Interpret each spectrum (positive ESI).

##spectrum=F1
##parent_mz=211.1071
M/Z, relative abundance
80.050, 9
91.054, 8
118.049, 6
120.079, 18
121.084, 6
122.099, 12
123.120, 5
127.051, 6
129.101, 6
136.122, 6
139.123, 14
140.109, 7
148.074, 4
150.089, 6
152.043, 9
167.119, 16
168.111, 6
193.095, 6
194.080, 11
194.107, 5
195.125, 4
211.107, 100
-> Ion formula probably C10H15N2O3+. Observed at 2.1 min.

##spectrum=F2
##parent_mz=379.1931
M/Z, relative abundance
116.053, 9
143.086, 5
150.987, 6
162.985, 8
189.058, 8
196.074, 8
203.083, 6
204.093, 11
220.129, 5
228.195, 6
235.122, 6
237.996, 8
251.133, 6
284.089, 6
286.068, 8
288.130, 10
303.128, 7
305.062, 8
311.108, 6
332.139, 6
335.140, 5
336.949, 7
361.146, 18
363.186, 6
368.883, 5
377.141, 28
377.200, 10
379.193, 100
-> Ion formula probably C15H32NaO9+. This ion alone may not settle the call. Observed at 2.4 min.

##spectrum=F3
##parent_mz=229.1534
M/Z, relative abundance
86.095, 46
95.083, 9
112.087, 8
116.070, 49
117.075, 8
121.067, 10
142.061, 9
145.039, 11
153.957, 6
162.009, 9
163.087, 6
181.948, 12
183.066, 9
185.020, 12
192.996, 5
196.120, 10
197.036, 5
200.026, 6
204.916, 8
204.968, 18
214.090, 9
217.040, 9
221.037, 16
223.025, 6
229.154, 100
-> Composition C11H21N2O3+; not identified further. A better scan would help confirm this. Observed at 2.0 min.

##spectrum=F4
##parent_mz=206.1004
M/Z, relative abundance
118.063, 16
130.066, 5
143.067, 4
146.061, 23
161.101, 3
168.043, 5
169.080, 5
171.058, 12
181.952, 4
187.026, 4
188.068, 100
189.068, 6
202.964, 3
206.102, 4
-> Composition C11H13N2O2+; not identified further. What was isolated is the M+1 isotope of that ion. Observed at 1.7 min.

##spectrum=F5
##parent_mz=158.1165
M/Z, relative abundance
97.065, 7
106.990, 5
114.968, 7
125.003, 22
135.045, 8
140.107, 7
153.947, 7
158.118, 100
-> Ion formula probably C8H16NO2+. Observed at 2.4 min.

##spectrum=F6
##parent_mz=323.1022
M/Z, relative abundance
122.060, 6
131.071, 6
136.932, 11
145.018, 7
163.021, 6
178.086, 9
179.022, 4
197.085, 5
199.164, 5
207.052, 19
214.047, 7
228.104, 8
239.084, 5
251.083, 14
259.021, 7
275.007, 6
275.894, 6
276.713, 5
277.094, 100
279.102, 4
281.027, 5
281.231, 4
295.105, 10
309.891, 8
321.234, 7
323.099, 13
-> Ion formula probably C18H15N2O4+. A better scan would help confirm this. Observed at 1.9 min.

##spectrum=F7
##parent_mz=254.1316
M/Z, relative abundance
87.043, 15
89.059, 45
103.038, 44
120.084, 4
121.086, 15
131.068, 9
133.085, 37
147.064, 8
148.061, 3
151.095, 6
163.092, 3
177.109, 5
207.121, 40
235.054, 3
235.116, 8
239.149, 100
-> Likely magnesium adduct ion: MgC8H21N3O3Na+. Estimated probability 0.52. Observed at 2.0 min.

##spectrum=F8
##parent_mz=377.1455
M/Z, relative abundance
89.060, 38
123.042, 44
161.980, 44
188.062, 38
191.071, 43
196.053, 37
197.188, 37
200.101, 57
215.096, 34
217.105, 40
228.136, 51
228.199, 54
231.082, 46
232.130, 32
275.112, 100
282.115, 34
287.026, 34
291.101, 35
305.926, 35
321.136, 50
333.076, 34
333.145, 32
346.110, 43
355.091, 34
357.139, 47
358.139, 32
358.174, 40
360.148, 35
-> Precursor loses HF to 357.139. Small ions: 89.060 C4H9O2+. Formula: undetermined. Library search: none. Observed at 2.4 min.

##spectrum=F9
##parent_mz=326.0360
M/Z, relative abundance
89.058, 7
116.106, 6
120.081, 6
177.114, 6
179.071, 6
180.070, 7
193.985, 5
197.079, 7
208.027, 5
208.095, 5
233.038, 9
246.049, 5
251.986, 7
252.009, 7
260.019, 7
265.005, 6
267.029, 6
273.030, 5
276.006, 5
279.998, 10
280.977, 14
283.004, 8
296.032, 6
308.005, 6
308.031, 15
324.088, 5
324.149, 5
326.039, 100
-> Precursor loses C2H7N to 280.977. Small ions: 120.081 C8H10N+. Formula: undetermined. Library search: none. Observed at 2.2 min.

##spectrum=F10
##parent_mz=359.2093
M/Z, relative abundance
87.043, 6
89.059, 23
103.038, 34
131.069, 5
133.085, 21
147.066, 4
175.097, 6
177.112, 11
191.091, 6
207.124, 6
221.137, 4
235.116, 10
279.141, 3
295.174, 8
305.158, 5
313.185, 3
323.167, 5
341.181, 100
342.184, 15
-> Likely magnesium adduct ion: MgC17H35O4S+. Estimated probability 0.81. Observed at 2.5 min.

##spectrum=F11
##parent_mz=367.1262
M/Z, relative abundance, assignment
129.101, 3, 
145.019, 7, 
154.020, 4, 
161.012, 3, 
163.024, 5, 
182.038, 3, 
184.091, 4, 
189.042, 10, 
207.054, 9, C13H7N2O+
208.058, 3, 
225.098, 4, 
233.067, 14, C12H11NO4+•
251.081, 27, C15H11N2O2+
257.057, 3, 
261.122, 3, 
269.927, 4, 
277.101, 17, 
289.156, 3, 
299.067, 4, C15H11N2O5+ (C5H8 lost)
303.167, 4, 
316.124, 3, 
321.121, 100, C19H17N2O3+ (CH2O2 lost)
322.130, 14, C19H18N2O3+•
324.041, 3, 
349.054, 3, 
352.134, 4, 
-> Ion formula probably C20H19N2O5+. A better scan would help confirm this. Estimated probability 0.79. Observed at 2.3 min.

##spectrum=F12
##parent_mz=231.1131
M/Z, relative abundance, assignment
102.052, 6, 
108.964, 8, 
130.064, 13, C9H8N+
131.073, 7, 
143.065, 18, 
147.079, 8, 
158.095, 100, C11H12N+ (C2H3NO2 lost)
159.103, 27, 
162.075, 9, 
167.074, 5, 
168.081, 7, C12H10N+ (CH5NO2 lost)
168.105, 11, 
169.195, 6, 
171.059, 7, 
185.071, 7, C11H9N2O+ (C2H6O lost)
188.077, 20, 
208.062, 8, 
213.111, 5, 
214.084, 47, 
215.092, 13, C13H13NO2+•
216.060, 10, 
216.840, 7, 
220.068, 8, 
231.111, 46, C13H15N2O2+ (precursor)
-> C13H15N2O2+; most likely C13H14N2O2 as [M+H]+. No structure assigned. Estimated probability 0.88. Observed at 2.3 min.
Candidates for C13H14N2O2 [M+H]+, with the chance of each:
- Tetrahydroharman-3-carboxylic acid, CC1NC(C(=O)O)Cc2c1[nH]c1ccccc21: 36%
- something else: 64%

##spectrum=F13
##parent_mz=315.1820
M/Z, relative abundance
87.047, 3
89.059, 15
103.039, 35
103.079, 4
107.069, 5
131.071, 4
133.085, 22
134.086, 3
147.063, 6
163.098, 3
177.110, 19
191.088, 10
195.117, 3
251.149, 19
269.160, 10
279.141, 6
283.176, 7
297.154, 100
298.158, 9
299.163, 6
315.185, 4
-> Likely magnesium adduct ion: MgC15H31O3S+. Estimated probability 0.50. Observed at 2.3 min.

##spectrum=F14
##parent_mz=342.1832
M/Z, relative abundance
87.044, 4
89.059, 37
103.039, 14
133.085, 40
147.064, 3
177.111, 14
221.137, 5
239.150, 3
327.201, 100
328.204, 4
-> Likely magnesium adduct ion: MgC18H28N3S+. Estimated probability 0.64. Observed at 2.5 min.

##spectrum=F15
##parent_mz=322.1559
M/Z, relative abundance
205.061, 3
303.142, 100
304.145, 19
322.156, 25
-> Ion formula probably C19H20N3O2+. A better scan would help confirm this. Observed at 2.1 min.

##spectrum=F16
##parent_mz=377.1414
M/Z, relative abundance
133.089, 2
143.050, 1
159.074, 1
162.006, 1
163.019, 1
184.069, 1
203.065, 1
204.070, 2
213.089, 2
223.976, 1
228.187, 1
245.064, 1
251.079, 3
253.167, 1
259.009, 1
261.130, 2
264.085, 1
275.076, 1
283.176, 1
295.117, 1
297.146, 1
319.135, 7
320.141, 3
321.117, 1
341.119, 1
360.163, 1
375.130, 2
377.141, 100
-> Ion formula probably C14H26NaO10+. A better scan would help confirm this. Observed at 2.5 min.

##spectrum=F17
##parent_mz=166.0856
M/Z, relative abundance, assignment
83.059, 3, 
84.958, 23, 
102.970, 4, 
120.081, 100, C8H10N+ phenylalanine immonium
120.983, 4, 
121.083, 9, 
125.087, 5, 
125.986, 5, 
129.946, 3, 
134.978, 3, 
142.967, 8, 
148.102, 4, 
149.058, 12, 
166.088, 27, C9H12NO2+ (precursor)
-> [M+H]+ of C9H11NO2, probably Phenylalanine, NC(Cc1ccccc1)C(=O)O. A better scan would help confirm this. Estimated probability 0.90. Observed at 0.7 min.
Candidates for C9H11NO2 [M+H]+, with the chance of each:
- Phenylalanine, NC(Cc1ccccc1)C(=O)O: 90%
- something else: 10%

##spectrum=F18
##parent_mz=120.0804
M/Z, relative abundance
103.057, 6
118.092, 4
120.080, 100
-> Ion formula probably C8H10N+. A better scan would help confirm this. Observed at 0.7 min.

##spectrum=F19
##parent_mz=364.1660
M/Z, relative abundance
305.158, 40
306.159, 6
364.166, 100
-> Ion formula probably C21H22N3O3+. A better scan would help confirm this. Observed at 2.4 min.

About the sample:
Species: Homo sapiens
MS platform: maXis impact HD
Study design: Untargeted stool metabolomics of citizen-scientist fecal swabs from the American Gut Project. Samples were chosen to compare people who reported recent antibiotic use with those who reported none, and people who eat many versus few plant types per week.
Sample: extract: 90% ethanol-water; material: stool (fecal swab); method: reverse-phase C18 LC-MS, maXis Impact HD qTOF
Study: American Gut Phase 1 - Metabolomics
Accession: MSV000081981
